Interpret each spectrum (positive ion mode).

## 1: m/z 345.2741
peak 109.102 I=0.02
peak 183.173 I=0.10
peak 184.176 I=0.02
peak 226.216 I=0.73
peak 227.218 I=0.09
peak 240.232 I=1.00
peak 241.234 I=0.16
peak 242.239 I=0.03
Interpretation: Ion formula probably C18H37N2O4+. Retention time: 390 s.
Peaks:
  240.232 C15H30NO+
  226.216 C14H28NO+
  183.173 C12H23O+

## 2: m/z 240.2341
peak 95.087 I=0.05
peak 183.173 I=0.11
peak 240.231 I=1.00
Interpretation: Ion formula probably C15H30NO+. May be an in-source fragment. Retention time: 393 s.
Peaks:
  240.231 C15H30NO+ (precursor)
  183.173 C12H23O+
  95.087 C7H11+

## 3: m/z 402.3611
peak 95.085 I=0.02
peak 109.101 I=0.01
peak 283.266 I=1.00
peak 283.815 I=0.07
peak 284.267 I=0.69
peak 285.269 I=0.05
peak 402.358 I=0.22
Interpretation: [M]+ of C23H48NO4; a weak lead is 2-hexadecanoyloxyethyl-bis(2-hydroxyethyl)-methylazanium, CCCCCCCCCCCCCCCC(=O)OCC[N+](C)(CCO)CCO or something close to it. Retention time: 488 s.
Chance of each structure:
  2-hexadecanoyloxyethyl-bis(2-hydroxyethyl)-methylazanium, CCCCCCCCCCCCCCCC(=O)OCC[N+](C)(CCO)CCO as [M]+: 69%
  2-[2-[2-(methylamino)ethoxy]ethoxy]ethyl hexadecanoate, CCCCCCCCCCCCCCCC(=O)OCCOCCOCCNC as [M+H]+: 5%
  not listed: 26%
Peaks:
  402.358 C23H48NO4+ (precursor)
  283.266 C18H35O2+

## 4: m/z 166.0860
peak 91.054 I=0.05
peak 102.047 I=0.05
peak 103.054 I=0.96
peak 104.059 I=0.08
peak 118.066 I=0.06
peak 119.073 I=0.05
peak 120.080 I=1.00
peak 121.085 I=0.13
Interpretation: [M+H]+ of C9H11NO2; a weak lead is Phenylalanine, NC(Cc1ccccc1)C(=O)O or something close to it. Retention time: 61 s.
Chance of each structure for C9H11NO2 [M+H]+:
  Phenylalanine, NC(Cc1ccccc1)C(=O)O: 36%
  not listed: 64%
Peaks:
  120.080 C8H10N+
  118.066 C8H8N+
  103.054 C8H7+
  91.054 C7H7+

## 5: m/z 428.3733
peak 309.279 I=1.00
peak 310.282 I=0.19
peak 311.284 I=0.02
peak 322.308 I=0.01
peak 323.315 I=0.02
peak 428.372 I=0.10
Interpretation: [M]+ of C25H50NO4; a weak lead is CCCCCCCCC=CCCCCCCCC(=O)OCC[N+](C)(CCO)CCO or something close to it. Retention time: 497 s.
Chance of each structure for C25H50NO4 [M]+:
  CCCCCCCCC=CCCCCCCCC(=O)OCC[N+](C)(CCO)CCO: 59%
  not listed: 41%
Peaks:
  428.372 C25H50NO4+ (precursor)
  309.279 C20H37O2+

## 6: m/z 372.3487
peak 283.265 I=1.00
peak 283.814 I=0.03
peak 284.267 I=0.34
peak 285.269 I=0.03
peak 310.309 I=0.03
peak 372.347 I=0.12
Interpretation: [M]+ of C22H46NO3; a weak lead is 2-hexadecanoyloxyethyl-(2-hydroxyethyl)-dimethylazanium, CCCCCCCCCCCCCCCC(=O)OCC[N+](C)(C)CCO or something close to it. Likely class: Organonitrogen compounds. Retention time: 497 s.
Chance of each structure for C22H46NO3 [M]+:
  2-hexadecanoyloxyethyl-(2-hydroxyethyl)-dimethylazanium, CCCCCCCCCCCCCCCC(=O)OCC[N+](C)(C)CCO: 63%
  not listed: 37%
Peaks:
  372.347 C22H46NO3+ (precursor)
  283.265 C18H35O2+

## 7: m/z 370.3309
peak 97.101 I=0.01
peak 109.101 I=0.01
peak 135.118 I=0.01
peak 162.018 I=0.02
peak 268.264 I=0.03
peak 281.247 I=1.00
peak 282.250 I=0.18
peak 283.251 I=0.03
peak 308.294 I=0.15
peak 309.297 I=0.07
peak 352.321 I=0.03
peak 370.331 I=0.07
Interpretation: Likely formula C22H44NO3 ([M]+, ion C22H44NO3+). Retention time: 473 s.
Chance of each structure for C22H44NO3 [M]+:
  CCCCCCC=CCCCCCCCC(=O)OCC[N+](C)(C)CCO (in silico): 19%
  not listed: 81%
Peaks:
  370.331 C22H44NO3+ (precursor)
  308.294 C20H38NO+
  281.247 C18H33O2+

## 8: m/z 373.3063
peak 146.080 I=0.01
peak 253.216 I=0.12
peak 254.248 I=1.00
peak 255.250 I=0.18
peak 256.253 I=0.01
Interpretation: [M+H]+ of C20H40N2O4; probably CCCCCCCCCCCCCC(=O)NCCN(CCO)CC(=O)O or a near isomer. Likely class: Carboxylic acids and derivatives. Retention time: 428 s.
Chance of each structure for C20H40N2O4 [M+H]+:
  CCCCCCCCCCCCCC(=O)NCCN(CCO)CC(=O)O: 81%
  not listed: 19%
Peaks:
  254.248 C16H32NO+
  253.216 C16H29O2+

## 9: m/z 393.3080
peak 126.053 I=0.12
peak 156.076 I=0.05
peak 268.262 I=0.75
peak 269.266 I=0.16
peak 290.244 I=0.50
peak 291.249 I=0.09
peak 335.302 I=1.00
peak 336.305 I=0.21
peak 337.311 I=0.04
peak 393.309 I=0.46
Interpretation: [M+Na]+ of C21H42N2O3; a weak lead is Myristamidopropyl betaine, CCCCCCCCCCCCCC(=O)NCCC[N+](C)(C)CC(=O)[O-] or something close to it. Retention time: 435 s.
Chance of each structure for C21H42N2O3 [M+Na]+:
  Myristamidopropyl betaine, CCCCCCCCCCCCCC(=O)NCCC[N+](C)(C)CC(=O)[O-]: 51%
  not listed: 49%
Peaks:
  393.309 C21H42N2NaO3+ (precursor)
  268.262 C17H34NO+

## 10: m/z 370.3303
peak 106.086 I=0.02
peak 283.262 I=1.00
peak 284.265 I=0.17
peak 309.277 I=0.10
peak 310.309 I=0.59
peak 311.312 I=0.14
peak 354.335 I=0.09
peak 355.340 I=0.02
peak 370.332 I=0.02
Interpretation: Likely formula C22H43NO3 ([M+H]+, ion C22H44NO3+). Retention time: 496 s.
Chance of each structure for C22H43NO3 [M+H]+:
  2-(octadecanoylamino)ethyl acetate, CCCCCCCCCCCCCCCCCC(=O)NCCOC(C)=O: 7%
  not listed: 93%
Peaks:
  370.332 C22H44NO3+ (precursor)
  310.309 C20H40NO+
  309.277 C20H37O2+
  283.262 C18H35O2+

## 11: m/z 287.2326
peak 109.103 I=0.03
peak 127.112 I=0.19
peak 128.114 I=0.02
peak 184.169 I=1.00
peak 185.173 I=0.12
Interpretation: Likely carboxymethyl-dimethyl-[3-(octanoylamino)propyl]azanium, CCCCCCCC(=O)NCCC[N+](C)(C)CC(=O)[O-] (C15H30N2O3, [M+H]+). Retention time: 295 s.
Chance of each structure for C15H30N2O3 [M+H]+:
  carboxymethyl-dimethyl-[3-(octanoylamino)propyl]azanium, CCCCCCCC(=O)NCCC[N+](C)(C)CC(=O)[O-]: 82%
  not listed: 18%
Peaks:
  184.169 C11H22NO+ (*CCCNC(=O)CCCCCCC)
  127.112 C8H15O+ (*C(=O)CCCCCCC)

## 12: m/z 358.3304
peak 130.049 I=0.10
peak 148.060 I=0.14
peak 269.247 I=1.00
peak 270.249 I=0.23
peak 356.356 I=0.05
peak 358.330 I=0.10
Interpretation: Likely formula C21H44NO3 ([M]+, ion C21H44NO3+). Retention time: 484 s.
Chance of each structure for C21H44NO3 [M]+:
  CCCCCCCCCCCCCC(=O)OCCC[N+](C)(C)CCO (in silico): 6%
  CCCCCCCCCCCCCCC(=O)OCC[N+](C)(C)CCO (in silico): 5%
  not listed: 89%
Peaks:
  358.330 C21H44NO3+ (precursor)
  269.247 C17H33O2+

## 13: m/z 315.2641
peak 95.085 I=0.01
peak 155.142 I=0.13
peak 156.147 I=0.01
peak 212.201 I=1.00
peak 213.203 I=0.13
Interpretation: [M+H]+ of C17H34N2O3; best candidate, uncertain: 2-[3-(decanoylamino)propyl-dimethylazaniumyl]acetate, CCCCCCCCCC(=O)NCCC[N+](C)(C)CC(=O)[O-]. Retention time: 347 s.
Chance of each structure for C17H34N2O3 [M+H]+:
  2-[3-(decanoylamino)propyl-dimethylazaniumyl]acetate, CCCCCCCCCC(=O)NCCC[N+](C)(C)CC(=O)[O-]: 54%
  not listed: 46%
Peaks:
  212.201 C13H26NO+
  155.142 C10H19O+

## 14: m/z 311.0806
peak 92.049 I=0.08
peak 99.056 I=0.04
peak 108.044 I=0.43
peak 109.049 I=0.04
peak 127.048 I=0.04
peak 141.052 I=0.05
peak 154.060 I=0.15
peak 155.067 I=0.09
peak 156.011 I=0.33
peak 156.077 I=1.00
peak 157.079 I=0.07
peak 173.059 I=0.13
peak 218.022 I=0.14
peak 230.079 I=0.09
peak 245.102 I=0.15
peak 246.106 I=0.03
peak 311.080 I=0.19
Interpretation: Likely Sulfadimethoxine, COc1cc(NS(=O)(=O)c2ccc(N)cc2)nc(OC)n1 (C12H14N4O4S, [M+H]+). Likely class: Benzene and substituted derivatives. Retention time: 311 s.
Chance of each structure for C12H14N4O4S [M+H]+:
  Sulfadimethoxine, COc1cc(NS(=O)(=O)c2ccc(N)cc2)nc(OC)n1: 78%
  sulphamoprine, COc1cc(OC)nc(NS(=O)(=O)c2ccc(N)cc2)n1: 9%
  Sulfadoxine, COc1ncnc(NS(=O)(=O)c2ccc(N)cc2)c1OC: 5%
  not listed: 8%
Peaks:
  311.080 C12H15N4O4S+ (precursor)
  245.102 C12H13N4O2+
  156.077 C6H10N3O2+ (*Nc1cc(OC)nc(OC)n1)
  156.011 C6H6NO2S+ (*S(=O)(=O)c1ccc(N)cc1)
  154.060 C6H8N3O2+ (*Nc1cc(OC)nc(OC)n1)
  108.044 C6H6NO+
  99.056 C4H7N2O+
  92.049 C6H6N+ (*c1ccc(N)cc1)

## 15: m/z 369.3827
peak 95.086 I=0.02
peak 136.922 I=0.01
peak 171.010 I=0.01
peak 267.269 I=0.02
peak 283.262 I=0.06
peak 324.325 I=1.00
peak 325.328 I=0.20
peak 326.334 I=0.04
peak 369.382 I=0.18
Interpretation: [M+H]+ of C23H48N2O; probably Stearamidopropyl dimethylamine, CCCCCCCCCCCCCCCCCC(=O)NCCCN(C)C or a near isomer. Likely class: Fatty Acyls. Retention time: 512 s.
Chance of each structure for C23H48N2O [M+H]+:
  Stearamidopropyl dimethylamine, CCCCCCCCCCCCCCCCCC(=O)NCCCN(C)C: 80%
  not listed: 20%
Peaks:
  369.382 C23H49N2O+ (precursor)
  324.325 C21H42NO+

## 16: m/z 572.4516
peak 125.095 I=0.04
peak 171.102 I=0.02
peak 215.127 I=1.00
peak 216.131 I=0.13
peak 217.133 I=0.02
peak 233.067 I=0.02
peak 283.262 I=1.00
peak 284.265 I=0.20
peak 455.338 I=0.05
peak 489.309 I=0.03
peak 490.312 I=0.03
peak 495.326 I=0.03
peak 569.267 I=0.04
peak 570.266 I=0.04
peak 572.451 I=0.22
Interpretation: Ion formula probably C32H62NO7+. Retention time: 518 s.
Chance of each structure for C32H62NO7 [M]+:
  CCCCCCCCCCCCCCCC(=O)OCC[N+](C)(CCO)CCOC(=O)CCCCCCCC(=O)O (in silico): 14%
  not listed: 86%
Peaks:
  572.451 C32H62NO7+ (precursor)
  455.338 C26H47O6+
  283.262 C18H35O2+
  215.127 C11H19O4+

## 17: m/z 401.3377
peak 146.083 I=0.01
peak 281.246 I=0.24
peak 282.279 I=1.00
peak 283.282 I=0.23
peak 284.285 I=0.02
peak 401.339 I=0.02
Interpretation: [M+H]+ of C22H44N2O4; a weak lead is CCCCCCCCCCCCCCCC(=O)NCCN(CCO)CC(=O)O or something close to it. Likely class: Carboxylic acids and derivatives. Retention time: 469 s.
Chance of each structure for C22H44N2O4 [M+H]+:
  CCCCCCCCCCCCCCCC(=O)NCCN(CCO)CC(=O)O: 62%
  not listed: 38%
Peaks:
  401.339 C22H45N2O4+ (precursor)
  282.279 C18H36NO+
  281.246 C18H33O2+

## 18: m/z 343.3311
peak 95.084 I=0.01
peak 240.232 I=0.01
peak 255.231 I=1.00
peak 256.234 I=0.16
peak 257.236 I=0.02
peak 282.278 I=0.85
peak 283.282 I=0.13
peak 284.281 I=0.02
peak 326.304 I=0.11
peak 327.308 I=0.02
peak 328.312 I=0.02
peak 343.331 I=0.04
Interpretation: Likely formula C20H42N2O2 ([M+H]+, ion C20H43N2O2+). Retention time: 460 s.
Chance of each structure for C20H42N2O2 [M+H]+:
  N-[2-(2-hydroxyethylamino)ethyl]hexadecanamide, CCCCCCCCCCCCCCCC(=O)NCCNCCO: 30%
  CCCCCCCCCCCCCCCC(=O)N(CCN)CCO (in silico): 9%
  not listed: 61%
Peaks:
  343.331 C20H43N2O2+ (precursor)
  326.304 C20H40NO2+
  282.278 C18H36NO+
  255.231 C16H31O2+

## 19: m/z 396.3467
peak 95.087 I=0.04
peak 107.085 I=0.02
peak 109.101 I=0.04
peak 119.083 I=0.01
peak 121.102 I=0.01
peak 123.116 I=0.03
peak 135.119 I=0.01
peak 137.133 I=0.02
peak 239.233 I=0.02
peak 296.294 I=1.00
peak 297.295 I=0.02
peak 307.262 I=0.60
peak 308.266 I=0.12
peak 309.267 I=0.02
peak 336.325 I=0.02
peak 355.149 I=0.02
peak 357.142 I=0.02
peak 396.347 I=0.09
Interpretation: Likely formula C24H46NO3 ([M]+, ion C24H46NO3+). Likely class: Fatty Acyls. Retention time: 485 s.
Chance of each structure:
  CCCCCC=CCC=CCCCCCCCC(=O)OCC[N+](C)(C)CCO as [M]+ (in silico): 15%
  CCCCCC=CCC=CCCCCCCCC(=O)OCCN(C)CCOC as [M+H]+: 3%
  not listed: 82%
Peaks:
  396.347 C24H46NO3+ (precursor)
  307.262 C20H35O2+
  296.294 C19H38NO+
  109.101 C8H13+
  95.087 C7H11+

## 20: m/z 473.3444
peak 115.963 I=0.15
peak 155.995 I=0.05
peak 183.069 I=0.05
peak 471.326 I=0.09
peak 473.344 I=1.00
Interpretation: The ion is C24H50NaO7+. This ion alone may not settle the call. Retention time: 514 s.

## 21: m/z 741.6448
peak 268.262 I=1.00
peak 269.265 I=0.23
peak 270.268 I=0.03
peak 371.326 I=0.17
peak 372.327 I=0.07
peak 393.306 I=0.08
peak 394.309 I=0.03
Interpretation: Ion formula probably C42H85N4O6+. Retention time: 436 s.
Chance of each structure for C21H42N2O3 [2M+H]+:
  Myristamidopropyl betaine, CCCCCCCCCCCCCC(=O)NCCC[N+](C)(C)CC(=O)[O-]: 30%
  not listed: 70%
Peaks:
  393.306 C18H41N4O5+
  371.326 C21H43N2O3+
  268.262 C17H34NO+

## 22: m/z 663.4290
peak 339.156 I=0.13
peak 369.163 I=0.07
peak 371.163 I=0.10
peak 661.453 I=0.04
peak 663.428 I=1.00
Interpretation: Ion formula probably C32H64NaO12+. This ion alone may not settle the call. Retention time: 511 s.

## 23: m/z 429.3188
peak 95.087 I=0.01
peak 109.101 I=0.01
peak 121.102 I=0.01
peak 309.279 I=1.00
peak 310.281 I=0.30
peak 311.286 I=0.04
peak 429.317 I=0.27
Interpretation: [M+Na]+ of C22H46O6; a weak lead is Laureth-5, CCCCCCCCCCCCOCCOCCOCCOCCOCCO or something close to it. This ion alone may not settle the call. Retention time: 506 s.

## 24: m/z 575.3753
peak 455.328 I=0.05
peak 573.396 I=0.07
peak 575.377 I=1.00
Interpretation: Ion formula probably C28H56NaO10+. This scan alone may not settle the call. Retention time: 513 s.

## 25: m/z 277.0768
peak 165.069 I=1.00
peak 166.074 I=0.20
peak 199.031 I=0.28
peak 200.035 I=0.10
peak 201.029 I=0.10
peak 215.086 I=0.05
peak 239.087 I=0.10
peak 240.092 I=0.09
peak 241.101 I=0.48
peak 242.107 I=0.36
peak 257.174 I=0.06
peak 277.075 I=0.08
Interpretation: Likely (2-Chlorophenyl)diphenylmethanol, OC(c1ccccc1)(c1ccccc1)c1ccccc1Cl (C19H15ClO, [M+H-H2O]+). Likely class: Triphenyl compounds. Retention time: 370 s.
Chance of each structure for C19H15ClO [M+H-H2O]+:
  (2-Chlorophenyl)diphenylmethanol, OC(c1ccccc1)(c1ccccc1)c1ccccc1Cl: 76%
  not listed: 24%
Peaks:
  277.075 C19H14Cl+ (precursor)
  241.101 C19H13+
  215.086 C17H11+
  199.031 C13H8Cl+
  165.069 C13H9+

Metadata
Organism listed for the study: Homo sapiens
Mass spectrometer: maXis
Material: child mattress dust
Health: asthma
Title: Mattress Dust
Keywords: asthma
MassIVE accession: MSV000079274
